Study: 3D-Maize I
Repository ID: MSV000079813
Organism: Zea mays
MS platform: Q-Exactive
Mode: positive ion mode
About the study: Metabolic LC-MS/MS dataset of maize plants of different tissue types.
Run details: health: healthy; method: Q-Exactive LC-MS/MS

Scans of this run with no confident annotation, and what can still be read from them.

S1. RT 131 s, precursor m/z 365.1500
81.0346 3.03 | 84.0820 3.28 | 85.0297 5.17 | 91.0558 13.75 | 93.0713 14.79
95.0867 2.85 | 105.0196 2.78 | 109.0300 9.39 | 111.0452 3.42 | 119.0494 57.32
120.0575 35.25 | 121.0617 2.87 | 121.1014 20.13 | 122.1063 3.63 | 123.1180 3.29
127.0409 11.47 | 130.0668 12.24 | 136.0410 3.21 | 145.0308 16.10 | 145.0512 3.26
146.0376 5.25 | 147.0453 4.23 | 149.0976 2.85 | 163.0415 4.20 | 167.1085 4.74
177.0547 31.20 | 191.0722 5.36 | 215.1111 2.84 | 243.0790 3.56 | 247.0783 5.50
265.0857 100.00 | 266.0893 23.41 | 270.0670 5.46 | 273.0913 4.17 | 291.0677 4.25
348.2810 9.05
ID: Tentative composition C21H21N2O4+. Confidence 0.60.
Fragment ions: 119.0494 = C8H7O+; 120.0575 = C8H8O+•; 121.1014 = C9H13+; 147.0453 = C9H7O2+; 177.0547 = C10H9O3+; 265.0857 = C17H13O3+; 273.0913 = C19H13O2+ (loss of C2H8N2O2)

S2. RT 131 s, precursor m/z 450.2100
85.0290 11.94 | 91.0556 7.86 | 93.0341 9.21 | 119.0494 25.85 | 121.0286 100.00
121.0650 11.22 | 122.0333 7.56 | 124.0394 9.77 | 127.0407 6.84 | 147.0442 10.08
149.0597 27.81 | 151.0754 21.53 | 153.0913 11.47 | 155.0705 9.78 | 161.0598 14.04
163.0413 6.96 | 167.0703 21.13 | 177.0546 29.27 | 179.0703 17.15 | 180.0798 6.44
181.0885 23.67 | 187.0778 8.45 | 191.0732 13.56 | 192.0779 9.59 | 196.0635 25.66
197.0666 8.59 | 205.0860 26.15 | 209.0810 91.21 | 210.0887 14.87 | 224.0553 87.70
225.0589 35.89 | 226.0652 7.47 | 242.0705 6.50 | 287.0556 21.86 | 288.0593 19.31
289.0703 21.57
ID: Fragments with one fitting formula: 155.0705 C8H11O3+, 124.0394 C6H6NO2+, 121.0650 C8H9O+, 93.0341 C6H5O+, 85.0290 C4H5O2+. No formula scored well. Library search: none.

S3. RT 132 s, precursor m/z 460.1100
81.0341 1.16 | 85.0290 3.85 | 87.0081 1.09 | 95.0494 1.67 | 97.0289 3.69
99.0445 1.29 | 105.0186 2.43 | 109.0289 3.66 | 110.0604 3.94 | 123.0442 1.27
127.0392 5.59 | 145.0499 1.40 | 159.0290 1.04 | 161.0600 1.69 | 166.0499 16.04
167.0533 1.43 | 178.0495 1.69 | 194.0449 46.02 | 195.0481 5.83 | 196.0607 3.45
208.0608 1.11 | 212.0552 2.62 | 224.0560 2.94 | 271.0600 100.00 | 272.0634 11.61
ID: Tentative composition C18H22NO13+. This scan alone may not settle the call. Confidence 0.53.
Fragment ions: 127.0392 = C6H7O3+; 166.0499 = C8H8NO3+; 194.0449 = C9H8NO4+; 271.0600 = C15H11O5+
Structure candidates for C18H21NO13 [M+H]+, most likely first: COc1ccc2c(c1)OC(OC1OC(COC(=O)CC(=O)O)C(O)C(O)C1O)C(=O)N2O (in silico) 10%; something else 90%

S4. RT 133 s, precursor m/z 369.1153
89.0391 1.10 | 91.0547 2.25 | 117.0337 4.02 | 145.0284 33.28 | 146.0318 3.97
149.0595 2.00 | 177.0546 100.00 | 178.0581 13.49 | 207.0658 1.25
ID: No formula scored well. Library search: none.

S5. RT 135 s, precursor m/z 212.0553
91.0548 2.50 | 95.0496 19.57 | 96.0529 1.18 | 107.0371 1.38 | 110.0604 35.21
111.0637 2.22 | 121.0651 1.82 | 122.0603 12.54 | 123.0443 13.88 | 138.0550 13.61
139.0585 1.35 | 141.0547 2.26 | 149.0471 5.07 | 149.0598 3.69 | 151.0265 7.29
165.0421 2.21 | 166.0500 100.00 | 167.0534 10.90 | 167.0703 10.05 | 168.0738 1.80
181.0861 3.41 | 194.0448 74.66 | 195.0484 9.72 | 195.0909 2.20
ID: [M+H]+ of C9H9NO5, probably DIMBOA, COc1ccc2c(c1)OC(O)C(=O)N2O. Class: Benzoxazines. Confidence 0.79.
Fragment ions: 95.0496 = C6H7O+; 110.0604 = C6H8NO+; 122.0603 = C7H8NO+ (loss of C2H2O4); 123.0443 = C7H7O2+ (loss of C2H3NO3); 138.0550 = C7H8NO2+ (loss of C2H2O3); 166.0500 = C8H8NO3+ (loss of CH2O2); 194.0448 = C9H8NO4+ (loss of H2O)
Structure candidates for C9H9NO5 [M+H]+, most likely first: DIMBOA, COc1ccc2c(c1)OC(O)C(=O)N2O 79%; something else 21%

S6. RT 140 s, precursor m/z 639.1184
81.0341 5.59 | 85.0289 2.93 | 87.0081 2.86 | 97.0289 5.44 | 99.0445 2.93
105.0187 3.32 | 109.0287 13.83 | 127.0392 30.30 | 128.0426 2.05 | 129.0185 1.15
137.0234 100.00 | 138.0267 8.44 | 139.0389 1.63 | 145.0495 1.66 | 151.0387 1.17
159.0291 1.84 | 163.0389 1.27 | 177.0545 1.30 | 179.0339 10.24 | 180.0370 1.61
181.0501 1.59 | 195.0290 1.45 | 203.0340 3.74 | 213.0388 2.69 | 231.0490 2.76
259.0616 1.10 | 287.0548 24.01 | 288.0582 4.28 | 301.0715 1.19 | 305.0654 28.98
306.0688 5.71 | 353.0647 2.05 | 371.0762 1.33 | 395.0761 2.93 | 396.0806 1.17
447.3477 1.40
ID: Tentative composition C27H27O18+. Confidence 0.83.
Fragment ions: 81.0341 = C5H5O+; 97.0289 = C5H5O2+; 109.0287 = C6H5O2+; 127.0392 = C6H7O3+; 137.0234 = C7H5O3+; 179.0339 = C9H7O4+; 287.0548 = C15H11O6+; 305.0654 = C15H13O7+

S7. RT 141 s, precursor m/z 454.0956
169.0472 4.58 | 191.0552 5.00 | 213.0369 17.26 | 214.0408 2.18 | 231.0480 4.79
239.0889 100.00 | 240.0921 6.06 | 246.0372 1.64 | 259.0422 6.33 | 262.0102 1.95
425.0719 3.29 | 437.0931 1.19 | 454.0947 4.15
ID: C17H21NNaO12+; most likely C17H21NO12 as [M+Na]+. No structure assigned. Another ion of the same compound would help confirm this. Confidence 0.90.
Fragment ions: 169.0472 = C6H10NaO4+; 191.0552 = C7H11O6+; 213.0369 = C7H10NaO6+; 231.0480 = C7H12NaO7+; 239.0889 = C10H16NaO5+; 259.0422 = C8H12NaO8+; 454.0947 = C17H21NNaO12+ precursor

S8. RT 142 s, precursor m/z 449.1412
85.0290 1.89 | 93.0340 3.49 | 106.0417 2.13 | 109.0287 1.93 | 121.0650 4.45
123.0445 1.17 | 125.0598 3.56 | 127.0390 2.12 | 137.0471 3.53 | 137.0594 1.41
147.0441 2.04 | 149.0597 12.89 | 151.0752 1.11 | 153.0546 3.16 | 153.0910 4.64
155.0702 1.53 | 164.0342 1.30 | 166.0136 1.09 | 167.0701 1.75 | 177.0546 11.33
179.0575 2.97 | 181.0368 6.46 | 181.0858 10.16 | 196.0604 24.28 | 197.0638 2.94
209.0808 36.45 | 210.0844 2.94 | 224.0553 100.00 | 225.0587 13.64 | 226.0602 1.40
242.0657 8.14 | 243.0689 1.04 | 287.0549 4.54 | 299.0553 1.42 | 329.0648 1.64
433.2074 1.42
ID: C17H25N2O12+; most likely C17H21NO12 as [M+NH4]+. No structure assigned. Confidence 0.85.
Fragment ions: 121.0650 = C8H9O+; 149.0597 = C9H9O2+; 153.0910 = C9H13O2+; 177.0546 = C10H9O3+; 181.0858 = C10H13O3+; 196.0604 = C9H10NO4+; 209.0808 = C11H13O4+; 224.0553 = C10H10NO5+; 242.0657 = C10H12NO6+; 287.0549 = C15H11O6+

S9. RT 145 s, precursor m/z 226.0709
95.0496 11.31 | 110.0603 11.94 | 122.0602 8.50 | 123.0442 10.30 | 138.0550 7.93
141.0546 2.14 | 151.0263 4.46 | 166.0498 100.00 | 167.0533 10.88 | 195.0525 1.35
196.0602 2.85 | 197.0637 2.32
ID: Tentatively HDMBOA, COc1ccc2c(c1)OC(O)C(=O)N2OC (C10H11NO5, [M+H]+). Confidence 0.66.
Fragment ions: 95.0496 = C6H7O+; 110.0603 = C6H8NO+; 122.0602 = C7H8NO+; 123.0442 = C7H7O2+; 138.0550 = C7H8NO2+ (loss of C3H4O3); 166.0498 = C8H8NO3+ (loss of C2H4O2)
Structure candidates for C10H11NO5 [M+H]+, most likely first: HDMBOA, COc1ccc2c(c1)OC(O)C(=O)N2OC 66%; 4-hydroxy-2,7-dimethoxy-1,4-benzoxazin-3-one, COc1ccc2c(c1)OC(OC)C(=O)N2O 4%; COC(=O)C(=O)Nc1cc(OC)ccc1O (in silico) 3%; something else 27%

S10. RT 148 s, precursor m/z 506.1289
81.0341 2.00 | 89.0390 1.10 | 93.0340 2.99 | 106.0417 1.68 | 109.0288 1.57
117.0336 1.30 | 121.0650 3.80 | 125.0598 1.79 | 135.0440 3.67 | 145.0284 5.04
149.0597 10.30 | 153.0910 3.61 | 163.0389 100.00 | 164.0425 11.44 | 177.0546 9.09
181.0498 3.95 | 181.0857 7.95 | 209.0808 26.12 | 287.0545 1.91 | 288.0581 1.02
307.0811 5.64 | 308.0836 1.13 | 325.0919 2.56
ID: Tentative composition C23H24NO12+. Confidence 0.61.
Fragment ions: 145.0284 = C9H5O2+; 149.0597 = C9H9O2+; 163.0389 = C9H7O3+; 177.0546 = C10H9O3+; 181.0857 = C10H13O3+; 209.0808 = C11H13O4+; 307.0811 = C15H15O7+
Structure candidates for C23H20O12 [M+NH4]+, most likely first: COc1cc(C=CC(=O)OC(C(=O)O)C(OC(=O)C=Cc2ccc(O)c(O)c2)C(=O)O)ccc1O 17%; COC(=O)C(OC(=O)C=Cc1ccc(O)c(O)c1)C(OC(=O)C=Cc1ccc(O)c(O)c1)C(=O)O 6%; something else 77%

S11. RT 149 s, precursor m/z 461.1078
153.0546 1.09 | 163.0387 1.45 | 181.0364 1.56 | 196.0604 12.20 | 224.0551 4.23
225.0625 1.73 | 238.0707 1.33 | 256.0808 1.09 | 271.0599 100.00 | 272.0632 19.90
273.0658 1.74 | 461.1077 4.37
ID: Tentative composition C22H21O11+. Class: Flavonoids. Confidence 0.84.
Fragment ions: 271.0599 = C15H11O5+; 461.1077 = C22H21O11+ precursor
Structure candidates for C22H20O11 [M+H]+, most likely first: Apigenin 7-O-methylglucuronide, COC(=O)C1OC(Oc2cc(O)c3c(=O)cc(-c4ccc(O)cc4)oc3c2)C(O)C(O)C1O 42%; Baicalin methyl ester, COC(=O)C1OC(Oc2cc3oc(-c4ccccc4)cc(=O)c3c(O)c2O)C(O)C(O)C1O 13%; something else 45%

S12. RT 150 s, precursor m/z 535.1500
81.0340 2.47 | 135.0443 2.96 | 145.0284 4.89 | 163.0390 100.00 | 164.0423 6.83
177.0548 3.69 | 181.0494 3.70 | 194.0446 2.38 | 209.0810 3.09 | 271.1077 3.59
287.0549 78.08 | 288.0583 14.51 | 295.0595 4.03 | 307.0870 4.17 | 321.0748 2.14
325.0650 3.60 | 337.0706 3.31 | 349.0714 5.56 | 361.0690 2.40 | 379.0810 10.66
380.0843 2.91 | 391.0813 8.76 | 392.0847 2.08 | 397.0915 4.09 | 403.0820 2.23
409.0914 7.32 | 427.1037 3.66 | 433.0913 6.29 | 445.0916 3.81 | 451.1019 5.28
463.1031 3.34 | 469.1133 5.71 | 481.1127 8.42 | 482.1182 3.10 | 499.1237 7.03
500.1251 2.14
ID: No formula scored well. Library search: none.

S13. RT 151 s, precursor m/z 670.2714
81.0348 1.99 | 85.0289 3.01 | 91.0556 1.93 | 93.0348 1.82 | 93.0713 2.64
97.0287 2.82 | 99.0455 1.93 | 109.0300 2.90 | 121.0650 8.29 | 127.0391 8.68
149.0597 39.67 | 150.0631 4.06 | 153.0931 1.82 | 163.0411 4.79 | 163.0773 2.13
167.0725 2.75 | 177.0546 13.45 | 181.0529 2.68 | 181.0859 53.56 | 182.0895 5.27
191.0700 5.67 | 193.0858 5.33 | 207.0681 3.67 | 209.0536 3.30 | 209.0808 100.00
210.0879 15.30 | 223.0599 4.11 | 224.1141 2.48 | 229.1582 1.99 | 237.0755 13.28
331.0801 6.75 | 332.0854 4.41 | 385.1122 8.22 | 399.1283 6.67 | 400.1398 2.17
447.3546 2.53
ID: C31H44NO15+; most likely C31H40O15 as [M+NH4]+. No structure assigned. Confidence 0.77.
Fragment ions: 121.0650 = C8H9O+; 127.0391 = C6H7O3+; 149.0597 = C9H9O2+; 177.0546 = C10H9O3+; 181.0859 = C10H13O3+; 191.0700 = C11H11O3+; 193.0858 = C11H13O3+; 209.0808 = C11H13O4+; 223.0599 = C11H11O5+; 237.0755 = C12H13O5+; 399.1283 = C18H23O10+

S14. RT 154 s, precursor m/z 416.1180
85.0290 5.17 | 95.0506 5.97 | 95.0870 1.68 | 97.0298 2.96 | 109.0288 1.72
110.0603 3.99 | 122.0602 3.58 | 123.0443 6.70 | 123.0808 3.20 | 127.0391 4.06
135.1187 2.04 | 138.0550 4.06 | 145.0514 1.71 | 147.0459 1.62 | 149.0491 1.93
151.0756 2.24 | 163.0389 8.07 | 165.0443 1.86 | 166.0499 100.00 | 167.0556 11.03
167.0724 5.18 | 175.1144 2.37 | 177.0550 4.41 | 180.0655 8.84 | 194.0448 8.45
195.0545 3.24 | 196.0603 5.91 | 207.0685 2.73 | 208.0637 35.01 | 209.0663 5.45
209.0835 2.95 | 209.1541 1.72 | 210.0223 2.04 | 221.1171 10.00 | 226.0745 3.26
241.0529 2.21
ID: C17H22NO11+; most likely C17H21NO11 as [M+H]+. No structure assigned. Confidence 0.89.
Fragment ions: 85.0290 = C4H5O2+; 123.0443 = C7H7O2+; 127.0391 = C6H7O3+; 138.0550 = C7H8NO2+; 163.0389 = C9H7O3+; 166.0499 = C8H8NO3+; 177.0550 = C10H9O3+; 180.0655 = C9H10NO3+; 194.0448 = C9H8NO4+; 196.0603 = C9H10NO4+; 221.1171 = C13H17O3+

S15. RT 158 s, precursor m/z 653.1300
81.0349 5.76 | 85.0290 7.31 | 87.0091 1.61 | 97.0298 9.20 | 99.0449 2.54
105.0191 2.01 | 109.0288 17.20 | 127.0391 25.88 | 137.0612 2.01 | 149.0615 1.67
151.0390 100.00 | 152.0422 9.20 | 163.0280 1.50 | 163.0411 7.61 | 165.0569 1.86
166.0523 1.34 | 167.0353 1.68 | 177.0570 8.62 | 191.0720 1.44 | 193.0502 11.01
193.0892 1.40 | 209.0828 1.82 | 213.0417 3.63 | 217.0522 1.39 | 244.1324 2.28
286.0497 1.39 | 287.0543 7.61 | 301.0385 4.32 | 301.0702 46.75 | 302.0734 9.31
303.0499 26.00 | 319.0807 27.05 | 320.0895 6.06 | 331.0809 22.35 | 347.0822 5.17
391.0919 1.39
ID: Fragments with one fitting formula: 127.0391 C6H7O3+, 109.0288 C6H5O2+, 85.0290 C4H5O2+. No formula scored well. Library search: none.

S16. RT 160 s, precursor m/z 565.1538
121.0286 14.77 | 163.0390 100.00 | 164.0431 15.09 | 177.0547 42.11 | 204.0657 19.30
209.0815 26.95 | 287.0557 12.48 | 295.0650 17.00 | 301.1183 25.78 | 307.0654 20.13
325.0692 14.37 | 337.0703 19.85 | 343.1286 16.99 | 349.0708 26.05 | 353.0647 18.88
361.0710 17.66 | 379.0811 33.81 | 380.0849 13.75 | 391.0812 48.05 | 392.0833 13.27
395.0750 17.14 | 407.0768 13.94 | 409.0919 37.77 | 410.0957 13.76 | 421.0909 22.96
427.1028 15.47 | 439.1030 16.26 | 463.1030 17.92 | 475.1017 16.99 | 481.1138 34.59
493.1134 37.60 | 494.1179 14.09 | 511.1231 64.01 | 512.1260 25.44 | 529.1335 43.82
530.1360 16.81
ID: Likely O=c1cc(-c2ccc(O)cc2)oc2c(C3OC(CO)C(O)C(O)C3O)c(O)c(C3OC(CO)C(O)C3O)c(O)c12 or a close isomer (C26H28O14, [M+H]+).
